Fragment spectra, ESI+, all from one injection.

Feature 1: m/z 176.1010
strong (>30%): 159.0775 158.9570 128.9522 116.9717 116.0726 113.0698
[M+H]+ of C6H13N3O3; best candidate, uncertain: Citrulline, NC(=O)NCCCC(N)C(=O)O. RT 0.9 min.

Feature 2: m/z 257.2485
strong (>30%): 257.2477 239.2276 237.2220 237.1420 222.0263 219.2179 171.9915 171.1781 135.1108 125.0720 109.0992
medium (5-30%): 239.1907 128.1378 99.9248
Best ion formula, uncertain: C16H33O2+. This scan alone may not settle the call. Some main peaks are unassigned, so the spectrum may be mixed. RT 1.1 min.

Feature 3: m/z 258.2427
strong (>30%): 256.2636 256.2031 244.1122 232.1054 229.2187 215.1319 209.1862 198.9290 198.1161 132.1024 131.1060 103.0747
Best ion formula, uncertain: C15H32NO2+. Some main peaks are unassigned, so the spectrum may be mixed. RT 1.8 min.

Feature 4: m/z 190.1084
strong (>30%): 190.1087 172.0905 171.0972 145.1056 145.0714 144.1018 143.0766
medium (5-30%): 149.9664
Best ion formula, uncertain: C8H16NO4+. This scan alone may not settle the call. Some main peaks are unassigned, so the spectrum may be mixed. RT 2.3 min.

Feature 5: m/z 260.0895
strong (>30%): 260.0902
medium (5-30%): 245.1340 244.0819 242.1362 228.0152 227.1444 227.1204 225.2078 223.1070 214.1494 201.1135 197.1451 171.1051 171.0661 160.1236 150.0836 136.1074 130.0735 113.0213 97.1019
Best ion formula, uncertain: C12H15NNaO4+. This ion alone may not settle the call. RT 3.0 min.

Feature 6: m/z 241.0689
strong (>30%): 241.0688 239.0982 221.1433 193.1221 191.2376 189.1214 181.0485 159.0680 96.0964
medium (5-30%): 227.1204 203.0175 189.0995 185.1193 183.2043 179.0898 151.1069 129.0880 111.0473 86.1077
[M+Na]+ of C9H14O6; best candidate, uncertain: triacetin, CC(=O)OCC(COC(C)=O)OC(C)=O. Some main peaks are unassigned, so the spectrum may be mixed. RT 3.2 min.

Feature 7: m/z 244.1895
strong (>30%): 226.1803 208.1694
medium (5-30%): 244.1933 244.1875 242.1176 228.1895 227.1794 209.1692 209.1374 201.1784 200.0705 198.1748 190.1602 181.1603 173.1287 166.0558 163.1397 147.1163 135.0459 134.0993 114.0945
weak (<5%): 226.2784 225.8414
Best ion formula, uncertain: C13H26NO3+. (p = 0.80). RT 4.2 min.
Peak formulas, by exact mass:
147.1163 C11H15+ loss of C2H11NO3
181.1603 C12H21O+ loss of CH5NO2
190.1602 C13H20N+ loss of 3 H2O
208.1694 C13H22NO+ loss of 2 H2O
226.1803 C13H24NO2+ loss of H2O
244.1933 C13H26NO3+ (precursor)

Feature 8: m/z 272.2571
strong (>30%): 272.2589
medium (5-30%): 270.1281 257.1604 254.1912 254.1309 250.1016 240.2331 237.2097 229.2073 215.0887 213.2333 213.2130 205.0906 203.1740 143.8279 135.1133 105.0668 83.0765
Best ion formula, uncertain: C16H34NO2+. This scan alone may not settle the call. RT 5.0 min.

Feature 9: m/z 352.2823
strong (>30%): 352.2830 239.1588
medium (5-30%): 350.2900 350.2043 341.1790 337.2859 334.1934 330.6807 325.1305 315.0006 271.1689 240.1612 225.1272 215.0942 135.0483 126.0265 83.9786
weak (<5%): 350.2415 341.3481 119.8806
Best ion formula, uncertain: C19H39NNaO3+. This ion alone may not settle the call. Some main peaks are unassigned, so the spectrum may be mixed. RT 5.2 min.

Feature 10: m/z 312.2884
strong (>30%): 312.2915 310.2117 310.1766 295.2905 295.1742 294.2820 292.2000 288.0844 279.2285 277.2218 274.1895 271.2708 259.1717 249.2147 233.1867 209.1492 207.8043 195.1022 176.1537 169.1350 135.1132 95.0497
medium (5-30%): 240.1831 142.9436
Best ion formula, uncertain: C19H38NO2+. This scan alone may not settle the call. Some main peaks are unassigned, so the spectrum may be mixed. RT 5.3 min.

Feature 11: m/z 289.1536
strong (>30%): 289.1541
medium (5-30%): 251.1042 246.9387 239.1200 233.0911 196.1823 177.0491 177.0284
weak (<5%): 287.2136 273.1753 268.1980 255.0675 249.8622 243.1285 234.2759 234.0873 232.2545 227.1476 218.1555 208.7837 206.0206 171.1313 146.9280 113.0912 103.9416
Best ion formula, uncertain: C12H27NaO4P+. This scan alone may not settle the call. RT 6.0 min.

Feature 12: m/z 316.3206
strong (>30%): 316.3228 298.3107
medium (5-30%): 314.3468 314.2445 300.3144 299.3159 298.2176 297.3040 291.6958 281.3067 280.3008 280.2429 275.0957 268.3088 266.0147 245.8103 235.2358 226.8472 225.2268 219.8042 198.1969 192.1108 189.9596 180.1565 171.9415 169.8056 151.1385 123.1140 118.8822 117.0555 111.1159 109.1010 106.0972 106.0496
Best ion formula, uncertain: C19H42NO2+. (p = 0.78). RT 6.0 min.
Peak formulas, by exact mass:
109.1010 C8H13+
111.1159 C8H15+
280.3008 C19H38N+ loss of 2 H2O
298.3107 C19H40NO+ loss of H2O
316.3228 C19H42NO2+ (precursor)

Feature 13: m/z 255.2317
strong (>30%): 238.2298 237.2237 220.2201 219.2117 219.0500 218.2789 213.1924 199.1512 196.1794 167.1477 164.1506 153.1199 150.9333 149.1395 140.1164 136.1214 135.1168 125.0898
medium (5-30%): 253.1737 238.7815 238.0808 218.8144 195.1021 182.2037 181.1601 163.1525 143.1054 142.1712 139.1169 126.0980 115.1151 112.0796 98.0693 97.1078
Best ion formula, uncertain: C16H31O2+. Some main peaks are unassigned, so the spectrum may be mixed. RT 6.2 min.

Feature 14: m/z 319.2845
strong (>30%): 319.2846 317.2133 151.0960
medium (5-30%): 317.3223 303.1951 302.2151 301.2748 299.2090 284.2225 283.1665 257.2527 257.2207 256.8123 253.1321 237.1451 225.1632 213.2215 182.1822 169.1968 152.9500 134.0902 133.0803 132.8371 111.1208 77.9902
Best ion formula, uncertain: C18H39O4+. Some main peaks are unassigned, so the spectrum may be mixed. RT 6.2 min.

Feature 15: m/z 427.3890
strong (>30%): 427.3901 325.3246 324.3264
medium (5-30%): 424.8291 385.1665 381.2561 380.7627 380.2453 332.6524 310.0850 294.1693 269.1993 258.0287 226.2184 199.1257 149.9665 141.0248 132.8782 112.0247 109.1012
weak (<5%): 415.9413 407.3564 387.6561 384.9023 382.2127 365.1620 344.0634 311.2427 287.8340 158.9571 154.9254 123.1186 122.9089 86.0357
Best ion formula, uncertain: C25H51N2O3+. (p = 0.82). RT 6.6 min.
Structure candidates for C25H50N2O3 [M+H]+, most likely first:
carboxymethyl-dimethyl-[3-(octadecanoylamino)propyl]azanium, CCCCCCCCCCCCCCCCCC(=O)NCCC[N+](C)(C)CC(=O)[O-], p=0.48
CC(C)CCCCCCCCCCCCCCC(=O)NCCC[N+](C)(C)CC(=O)[O-], p=0.13
other, p=0.39
Peak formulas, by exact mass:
109.1012 C8H13+
226.2184 C14H28NO+
324.3264 C21H42NO+ loss of C4H9NO2
325.3246 C20H41N2O+ loss of C5H10O2
427.3901 C25H51N2O3+ (precursor)

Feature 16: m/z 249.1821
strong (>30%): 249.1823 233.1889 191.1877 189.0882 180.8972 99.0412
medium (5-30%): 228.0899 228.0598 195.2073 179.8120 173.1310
The ion is C14H26NaO2+. This ion alone may not settle the call. RT 6.8 min.

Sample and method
Organism or sample type: Homo sapiens
MS platform: maXis
Preparation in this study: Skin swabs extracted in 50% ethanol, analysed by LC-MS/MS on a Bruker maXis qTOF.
Run details: material: facial skin swab; time: day 10
Project: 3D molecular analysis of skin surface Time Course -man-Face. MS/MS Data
